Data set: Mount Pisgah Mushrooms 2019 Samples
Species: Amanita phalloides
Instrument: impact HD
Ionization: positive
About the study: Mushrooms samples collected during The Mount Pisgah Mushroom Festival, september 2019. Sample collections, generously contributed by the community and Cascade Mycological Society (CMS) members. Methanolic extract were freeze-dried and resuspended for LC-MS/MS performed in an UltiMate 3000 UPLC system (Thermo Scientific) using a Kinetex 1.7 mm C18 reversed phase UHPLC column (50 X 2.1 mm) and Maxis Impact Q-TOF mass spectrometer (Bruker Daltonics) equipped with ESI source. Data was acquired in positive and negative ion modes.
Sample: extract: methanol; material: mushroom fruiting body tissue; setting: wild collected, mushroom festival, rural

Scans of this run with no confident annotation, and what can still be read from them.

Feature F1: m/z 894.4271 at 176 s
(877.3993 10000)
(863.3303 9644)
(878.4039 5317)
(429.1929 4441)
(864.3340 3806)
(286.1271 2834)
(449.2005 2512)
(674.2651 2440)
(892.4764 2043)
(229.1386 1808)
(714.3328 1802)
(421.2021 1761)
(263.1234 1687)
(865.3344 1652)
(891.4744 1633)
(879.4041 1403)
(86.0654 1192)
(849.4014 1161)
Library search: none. Formula: undetermined. Precursor loses NH3 to 877.3993, CH3NO to 849.4014.

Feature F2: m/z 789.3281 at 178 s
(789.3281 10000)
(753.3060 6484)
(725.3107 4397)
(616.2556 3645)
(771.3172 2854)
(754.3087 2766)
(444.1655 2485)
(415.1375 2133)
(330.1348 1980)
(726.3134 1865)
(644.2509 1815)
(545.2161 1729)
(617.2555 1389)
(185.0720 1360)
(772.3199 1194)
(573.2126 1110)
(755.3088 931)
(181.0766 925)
Tentatively Phalloidin, CC1N=C(O)C(CC(C)(O)CO)N=C(O)C2Cc3c([nH]c4ccccc34)SCC(N=C(O)C(C(C)O)N=C1O)C(=O)N1CC(O)CC1C(O)=NC(C)C(O)=N2 or a related isomer (C35H48N8O11S, [M+H]+). Estimated probability 0.62.
Annotated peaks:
- 789.3281 = C35H49N8O11S+ (precursor)
- 771.3172 = C35H47N8O10S+ (loss of H2O)
- 753.3060 = C35H45N8O9S+ (loss of 2 H2O)
- 725.3107 = C34H45N8O8S+ (loss of CH2O2 + H2O)
- 185.0720 = C6H11N5S+•
- 181.0766 = C12H9N2+
Ranked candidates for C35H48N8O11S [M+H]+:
- Phalloidin, CC1N=C(O)C(CC(C)(O)CO)N=C(O)C2Cc3c([nH]c4ccccc34)SCC(N=C(O)C(C(C)O)N=C1O)C(=O)N1CC(O)CC1C(O)=NC(C)C(O)=N2: 0.20
- none of these: 0.80

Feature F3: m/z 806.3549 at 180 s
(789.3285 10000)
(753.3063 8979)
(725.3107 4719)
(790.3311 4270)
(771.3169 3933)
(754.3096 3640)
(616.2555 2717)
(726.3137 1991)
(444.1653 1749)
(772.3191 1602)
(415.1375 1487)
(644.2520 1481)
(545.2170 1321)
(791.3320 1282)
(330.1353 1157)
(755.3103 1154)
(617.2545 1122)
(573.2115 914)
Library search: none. Formula: undetermined. Precursor loses NH3 to 789.3285, H2O + NH3 to 771.3169.
